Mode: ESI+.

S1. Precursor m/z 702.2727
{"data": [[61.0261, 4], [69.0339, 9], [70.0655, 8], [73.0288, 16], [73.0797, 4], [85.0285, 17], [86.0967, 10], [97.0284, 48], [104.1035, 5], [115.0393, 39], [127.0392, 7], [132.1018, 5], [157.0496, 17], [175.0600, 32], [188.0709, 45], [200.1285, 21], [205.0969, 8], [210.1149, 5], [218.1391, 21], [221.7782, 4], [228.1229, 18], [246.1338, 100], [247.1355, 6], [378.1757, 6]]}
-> Fragments with one fitting formula: 127.0392 C6H7O3+, 115.0393 C5H7O3+, 86.0967 C5H12N+, 85.0285 C4H5O2+, 73.0288 C3H5O2+, 70.0655 C4H8N+, 69.0339 C4H5O+. Retention 1.1 min.

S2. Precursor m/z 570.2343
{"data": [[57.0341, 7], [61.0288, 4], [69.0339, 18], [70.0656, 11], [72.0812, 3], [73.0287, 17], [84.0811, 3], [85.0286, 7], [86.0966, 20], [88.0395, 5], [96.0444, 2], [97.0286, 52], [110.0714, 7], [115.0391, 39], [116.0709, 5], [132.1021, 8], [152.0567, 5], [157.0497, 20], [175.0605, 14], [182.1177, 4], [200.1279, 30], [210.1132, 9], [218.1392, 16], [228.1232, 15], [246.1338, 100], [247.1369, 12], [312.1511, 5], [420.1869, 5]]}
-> C23H40NO15+; most likely C23H39NO15 as [M+H]+. No structure assigned. Retention 0.7 min.
Peak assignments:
  57.0341 C3H5O+
  61.0288 C2H5O2+
  69.0339 C4H5O+
  70.0656 C4H8N+
  73.0287 C3H5O2+
  85.0286 C4H5O2+
  86.0966 C5H12N+
  88.0395 C3H6NO2+
  97.0286 C5H5O2+
  115.0391 C5H7O3+
  116.0709 C5H10NO2+
  132.1021 C6H14NO2+
  157.0497 C7H9O4+
  175.0605 C7H11O5+
  182.1177 C10H16NO2+
  200.1279 C10H18NO3+
  210.1132 C11H16NO3+
  218.1392 C10H20NO4+
  228.1232 C11H18NO4+
  246.1338 C11H20NO5+
  420.1869 C18H30NO10+

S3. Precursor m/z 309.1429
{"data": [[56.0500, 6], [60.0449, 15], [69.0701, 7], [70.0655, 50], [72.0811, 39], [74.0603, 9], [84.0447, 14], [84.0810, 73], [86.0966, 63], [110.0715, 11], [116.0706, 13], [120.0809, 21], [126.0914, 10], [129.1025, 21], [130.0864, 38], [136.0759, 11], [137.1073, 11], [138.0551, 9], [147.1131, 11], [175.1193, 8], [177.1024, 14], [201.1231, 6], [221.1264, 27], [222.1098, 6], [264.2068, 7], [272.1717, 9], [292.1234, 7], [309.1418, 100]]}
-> Best ion formula, uncertain: C13H22N2NaO5+. Another ion of the same compound would help confirm this. Retention 0.7 min.
Peak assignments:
  56.0500 C3H6N+
  60.0449 C2H6NO+
  69.0701 C5H9+
  70.0655 C4H8N+
  72.0811 C4H10N+
  74.0603 C3H8NO+
  84.0447 C4H6NO+
  84.0810 C5H10N+
  86.0966 C5H12N+
  116.0706 C5H10NO2+
  126.0914 C7H12NO+
  129.1025 C6H13N2O+
  130.0864 C6H12NO2+
  136.0759 C8H10NO+
  137.1073 C8H13N2+
  138.0551 C7H8NO2+
  147.1131 C6H15N2O2+
  177.1024 C10H13N2O+
  201.1231 C9H17N2O3+
  221.1264 C10H18N2NaO2+ (loss of C3H4O3)
  222.1098 C10H17NNaO3+ (loss of C3H5NO2)
  309.1418 precursor

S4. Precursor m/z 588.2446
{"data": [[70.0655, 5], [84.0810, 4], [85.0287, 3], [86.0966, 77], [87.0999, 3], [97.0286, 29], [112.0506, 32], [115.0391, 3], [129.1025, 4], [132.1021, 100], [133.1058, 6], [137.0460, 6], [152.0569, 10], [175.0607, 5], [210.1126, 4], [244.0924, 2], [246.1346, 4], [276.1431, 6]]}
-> Fragments with one fitting formula: 86.0966 C5H12N+, 70.0655 C4H8N+. Often a marker: 86.0966 (leucine or isoleucine immonium); isomers are possible. Retention 0.4 min.

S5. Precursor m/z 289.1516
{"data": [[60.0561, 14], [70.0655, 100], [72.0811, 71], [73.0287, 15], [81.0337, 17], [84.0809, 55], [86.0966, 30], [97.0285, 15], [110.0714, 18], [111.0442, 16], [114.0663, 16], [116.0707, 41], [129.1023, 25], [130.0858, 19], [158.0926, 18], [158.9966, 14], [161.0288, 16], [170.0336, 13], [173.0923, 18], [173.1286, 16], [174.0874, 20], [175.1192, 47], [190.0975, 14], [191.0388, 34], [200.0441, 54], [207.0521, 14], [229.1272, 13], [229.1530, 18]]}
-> Fragments with one fitting formula: 116.0707 C5H10NO2+, 86.0966 C5H12N+, 84.0809 C5H10N+, 73.0287 C3H5O2+, 72.0811 C4H10N+, 70.0655 C4H8N+. Often a marker: 86.0966 (leucine or isoleucine immonium), 84.0809 (lysine or pipecolate immonium), 70.0655 (proline immonium); isomers are possible. Retention 0.3 min.

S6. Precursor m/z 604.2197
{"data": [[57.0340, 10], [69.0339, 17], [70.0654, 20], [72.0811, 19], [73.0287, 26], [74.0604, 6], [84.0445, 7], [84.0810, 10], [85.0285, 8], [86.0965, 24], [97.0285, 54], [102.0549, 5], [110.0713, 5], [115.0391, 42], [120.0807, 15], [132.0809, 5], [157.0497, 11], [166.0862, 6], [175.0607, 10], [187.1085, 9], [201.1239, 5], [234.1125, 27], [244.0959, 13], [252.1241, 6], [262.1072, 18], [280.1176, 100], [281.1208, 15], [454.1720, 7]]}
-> Fragments with one fitting formula: 132.0809 C9H10N+, 115.0391 C5H7O3+, 86.0965 C5H12N+, 85.0285 C4H5O2+, 84.0810 C5H10N+, 84.0445 C4H6NO+, 74.0604 C3H8NO+, 73.0287 C3H5O2+, 72.0811 C4H10N+, 70.0654 C4H8N+, 69.0339 C4H5O+, 57.0340 C3H5O+. Often a marker: 86.0965 (leucine or isoleucine immonium), 70.0654 (proline immonium); isomers are possible. Candidate ion formulas, none certain: C26H38NO15+ 0.09. Retention 1.6 min.

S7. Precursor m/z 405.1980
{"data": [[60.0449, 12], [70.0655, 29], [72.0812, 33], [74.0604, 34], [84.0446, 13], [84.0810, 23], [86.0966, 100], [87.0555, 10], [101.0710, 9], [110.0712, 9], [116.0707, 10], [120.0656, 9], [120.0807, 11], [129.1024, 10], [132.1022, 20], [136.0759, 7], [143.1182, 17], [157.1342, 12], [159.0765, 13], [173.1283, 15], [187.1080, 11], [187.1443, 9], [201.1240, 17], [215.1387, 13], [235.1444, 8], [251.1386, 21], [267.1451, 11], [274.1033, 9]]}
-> C16H29N4O8+; most likely C16H28N4O8 as [M+H]+. No structure assigned. Retention 0.8 min.
Peak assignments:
  60.0449 C2H6NO+
  70.0655 C4H8N+
  72.0812 C4H10N+
  74.0604 C3H8NO+
  84.0446 C4H6NO+
  84.0810 C5H10N+
  86.0966 C5H12N+
  87.0555 C3H7N2O+
  101.0710 C4H9N2O+
  110.0712 C5H8N3+
  116.0707 C5H10NO2+
  129.1024 C6H13N2O+
  132.1022 C6H14NO2+
  136.0759 C8H10NO+
  143.1182 C7H15N2O+
  157.1342 C8H17N2O+
  159.0765 C6H11N2O3+
  173.1283 C8H17N2O2+
  187.1080 C8H15N2O3+
  187.1443 C9H19N2O2+
  201.1240 C9H17N2O3+
  215.1387 C10H19N2O3+
  235.1444 C13H19N2O2+
  251.1386 C13H19N2O3+
  274.1033 C10H16N3O6+

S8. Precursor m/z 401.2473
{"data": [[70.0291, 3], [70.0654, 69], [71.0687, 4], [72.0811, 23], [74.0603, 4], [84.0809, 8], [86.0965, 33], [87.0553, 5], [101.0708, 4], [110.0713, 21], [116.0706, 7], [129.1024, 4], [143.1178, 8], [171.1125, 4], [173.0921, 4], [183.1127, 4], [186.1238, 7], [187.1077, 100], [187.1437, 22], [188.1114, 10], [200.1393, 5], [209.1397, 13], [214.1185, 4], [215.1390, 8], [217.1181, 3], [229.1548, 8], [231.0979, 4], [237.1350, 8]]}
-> Fragments with one fitting formula: 116.0706 C5H10NO2+, 86.0965 C5H12N+, 84.0809 C5H10N+, 72.0811 C4H10N+, 70.0654 C4H8N+. Often a marker: 86.0965 (leucine or isoleucine immonium), 70.0654 (proline immonium); isomers are possible. Candidate ion formulas, none certain: C20H37N2O4S+ 0.20. Retention 1.5 min.

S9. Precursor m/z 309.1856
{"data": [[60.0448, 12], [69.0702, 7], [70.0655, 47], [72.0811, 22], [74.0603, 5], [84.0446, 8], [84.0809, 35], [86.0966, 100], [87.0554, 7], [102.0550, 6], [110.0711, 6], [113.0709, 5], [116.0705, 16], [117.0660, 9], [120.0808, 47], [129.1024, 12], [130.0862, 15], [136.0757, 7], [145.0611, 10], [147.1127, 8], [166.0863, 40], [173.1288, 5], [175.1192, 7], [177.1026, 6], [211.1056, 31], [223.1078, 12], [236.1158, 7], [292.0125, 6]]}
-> Fragments with one fitting formula: 147.1127 C6H15N2O2+, 116.0705 C5H10NO2+, 110.0711 C5H8N3+, 102.0550 C4H8NO2+, 87.0554 C3H7N2O+, 86.0966 C5H12N+, 84.0809 C5H10N+, 84.0446 C4H6NO+, 74.0603 C3H8NO+, 72.0811 C4H10N+, 70.0655 C4H8N+, 69.0702 C5H9+, 60.0448 C2H6NO+. Often a marker: 86.0966 (leucine or isoleucine immonium), 84.0809 (lysine or pipecolate immonium), 70.0655 (proline immonium); isomers are possible. Retention 1.3 min.

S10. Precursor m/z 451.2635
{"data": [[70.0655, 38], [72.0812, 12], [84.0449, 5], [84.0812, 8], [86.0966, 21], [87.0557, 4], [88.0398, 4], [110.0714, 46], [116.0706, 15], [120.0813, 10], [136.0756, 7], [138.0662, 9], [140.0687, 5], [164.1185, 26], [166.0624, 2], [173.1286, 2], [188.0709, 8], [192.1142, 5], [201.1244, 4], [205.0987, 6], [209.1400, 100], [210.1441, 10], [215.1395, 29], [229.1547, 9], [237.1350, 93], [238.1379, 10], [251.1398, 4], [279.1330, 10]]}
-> C21H35N6O5+; most likely C21H34N6O5 as [M+H]+. No structure assigned. Retention 1.0 min.
Candidates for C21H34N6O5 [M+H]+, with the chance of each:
  CC(C)C(N)C(=O)NC(Cc1cnc[nH]1)C(=O)N1CCCC1C(=O)NC(C(=O)O)C(C)C (in silico): 6%
  CC(C)C(N)C(=O)NC(Cc1cnc[nH]1)C(=O)NC(C(=O)N1CCCC1C(=O)O)C(C)C (in silico): 4%
  something else: 90%
Peak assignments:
  70.0655 C4H8N+
  72.0812 C4H10N+
  84.0449 C4H6NO+
  84.0812 C5H10N+
  86.0966 C5H12N+
  110.0714 C5H8N3+
  116.0706 C5H10NO2+
  136.0756 C8H10NO+
  138.0662 C6H8N3O+
  164.1185 C9H14N3+
  188.0709 C11H10NO2+
  192.1142 C10H14N3O+
  209.1400 C10H17N4O+
  215.1395 C10H19N2O3+
  229.1547 C11H21N2O3+
  237.1350 C11H17N4O2+
  279.1330 C14H19N2O4+

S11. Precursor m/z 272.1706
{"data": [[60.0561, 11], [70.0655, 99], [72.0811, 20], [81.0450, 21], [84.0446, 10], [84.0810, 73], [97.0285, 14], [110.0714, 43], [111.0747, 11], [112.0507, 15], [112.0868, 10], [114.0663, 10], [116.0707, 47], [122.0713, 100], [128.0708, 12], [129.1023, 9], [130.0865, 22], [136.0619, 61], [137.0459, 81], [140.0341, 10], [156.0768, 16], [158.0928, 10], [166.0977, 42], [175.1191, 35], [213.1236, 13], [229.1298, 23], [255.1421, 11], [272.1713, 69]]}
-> [M+H]+ of C11H21N5O3; a weak lead is Prolylarginine, N=C(N)NCCCC(NC(=O)C1CCCN1)C(=O)O or something close to it. A better scan would help confirm this. Retention 0.3 min.
Candidates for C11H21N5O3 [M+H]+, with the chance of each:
  NC(N)=NCCCC(N)C(=O)N1CCCC1C(=O)O: 21%
  Prolylarginine, N=C(N)NCCCC(NC(=O)C1CCCN1)C(=O)O: 9%
  something else: 70%
Peak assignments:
  70.0655 C4H8N+
  72.0811 C4H10N+
  81.0450 C4H5N2+
  84.0446 C4H6NO+
  84.0810 C5H10N+
  97.0285 C5H5O2+
  110.0714 C5H8N3+
  112.0507 C4H6N3O+
  112.0868 C5H10N3+
  114.0663 C4H8N3O+
  116.0707 C5H10NO2+
  122.0713 C6H8N3+
  128.0708 C6H10NO2+
  129.1023 C6H13N2O+
  130.0865 C6H12NO2+
  136.0619 C5H6N5+
  137.0459 C5H5N4O+
  140.0341 C6H6NO3+
  156.0768 C6H10N3O2+
  158.0928 C6H12N3O2+
  166.0977 C8H12N3O+
  175.1191 C6H15N4O2+ (loss of C5H7NO)
  213.1236 C10H17N2O3+ (loss of CH5N3)
  229.1298 C9H17N4O3+ (loss of C2H5N)
  272.1713 precursor

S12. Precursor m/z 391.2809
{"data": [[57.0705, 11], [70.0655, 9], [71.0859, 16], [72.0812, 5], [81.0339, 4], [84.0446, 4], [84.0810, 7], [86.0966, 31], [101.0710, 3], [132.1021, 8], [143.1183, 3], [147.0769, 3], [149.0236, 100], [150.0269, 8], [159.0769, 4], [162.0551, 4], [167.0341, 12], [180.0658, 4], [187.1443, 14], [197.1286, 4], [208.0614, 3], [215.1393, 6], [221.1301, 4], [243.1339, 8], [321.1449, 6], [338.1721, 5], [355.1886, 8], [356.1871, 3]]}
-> Fragments with one fitting formula: 86.0966 C5H12N+, 84.0810 C5H10N+, 71.0859 C5H11+, 70.0655 C4H8N+, 57.0705 C4H9+. Often a marker: 86.0966 (leucine or isoleucine immonium); isomers are possible. Retention 0.8 min.

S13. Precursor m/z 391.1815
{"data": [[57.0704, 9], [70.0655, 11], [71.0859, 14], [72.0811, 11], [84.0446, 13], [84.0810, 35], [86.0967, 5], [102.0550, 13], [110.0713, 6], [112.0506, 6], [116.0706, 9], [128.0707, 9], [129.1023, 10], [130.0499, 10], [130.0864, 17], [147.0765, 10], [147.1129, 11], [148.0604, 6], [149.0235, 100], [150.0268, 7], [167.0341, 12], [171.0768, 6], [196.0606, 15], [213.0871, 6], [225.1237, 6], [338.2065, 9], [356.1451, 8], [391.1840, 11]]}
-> Fragments with one fitting formula: 147.1129 C6H15N2O2+, 147.0765 C5H11N2O3+, 130.0499 C5H8NO3+, 116.0706 C5H10NO2+, 102.0550 C4H8NO2+, 86.0967 C5H12N+, 84.0810 C5H10N+, 84.0446 C4H6NO+, 72.0811 C4H10N+, 71.0859 C5H11+, 70.0655 C4H8N+, 57.0704 C4H9+. Often a marker: 84.0810 (lysine or pipecolate immonium); isomers are possible. Retention 0.3 min.

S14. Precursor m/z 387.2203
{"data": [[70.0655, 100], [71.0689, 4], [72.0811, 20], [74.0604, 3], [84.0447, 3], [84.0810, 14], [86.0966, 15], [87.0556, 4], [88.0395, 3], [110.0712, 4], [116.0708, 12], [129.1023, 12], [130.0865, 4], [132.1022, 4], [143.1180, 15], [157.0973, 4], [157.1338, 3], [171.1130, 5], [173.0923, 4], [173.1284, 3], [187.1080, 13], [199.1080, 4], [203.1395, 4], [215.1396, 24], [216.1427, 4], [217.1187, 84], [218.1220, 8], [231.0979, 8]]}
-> Fragments with one fitting formula: 116.0708 C5H10NO2+, 86.0966 C5H12N+, 84.0810 C5H10N+, 72.0811 C4H10N+, 70.0655 C4H8N+. Often a marker: 86.0966 (leucine or isoleucine immonium), 70.0655 (proline immonium); isomers are possible. Retention 0.6 min.

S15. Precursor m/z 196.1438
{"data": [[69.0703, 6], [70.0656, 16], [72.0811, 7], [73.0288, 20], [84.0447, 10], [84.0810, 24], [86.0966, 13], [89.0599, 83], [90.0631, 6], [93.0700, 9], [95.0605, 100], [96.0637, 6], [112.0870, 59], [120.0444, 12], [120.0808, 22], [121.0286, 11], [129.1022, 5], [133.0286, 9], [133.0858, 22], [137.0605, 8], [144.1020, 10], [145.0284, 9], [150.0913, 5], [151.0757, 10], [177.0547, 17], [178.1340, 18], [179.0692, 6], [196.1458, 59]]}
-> C10H18N3O+; most likely C10H17N3O as [M+H]+. No structure assigned. Retention 0.8 min.
Candidates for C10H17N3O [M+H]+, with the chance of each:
  N-[2-(1H-imidazol-4-yl)ethyl]-3-methylbutanamide, CC(C)CC(=O)NCCc1c[nH]cn1: 11%
  N-[2-(1H-imidazol-5-yl)ethyl]pentanamide, CCCCC(=O)NCCc1cnc[nH]1 (in silico): 5%
  something else: 84%
Peak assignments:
  69.0703 C5H9+
  70.0656 C4H8N+
  72.0811 C4H10N+
  84.0447 C4H6NO+
  84.0810 C5H10N+
  86.0966 C5H12N+
  93.0700 C7H9+
  95.0605 C5H7N2+
  112.0870 C5H10N3+ (loss of C5H8O)
  129.1022 C6H13N2O+ (loss of C4H5N)
  150.0913 C9H12NO+ (loss of CH6N2)
  178.1340 C10H16N3+ (loss of H2O)
  196.1458 precursor

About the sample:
Organism or sample type: Mus musculus
Mass spectrometer: QExactive
Sample metadata: time: 1 week; material: feces; strain: DBA/2J
Title: Mouse Paroxetine administration
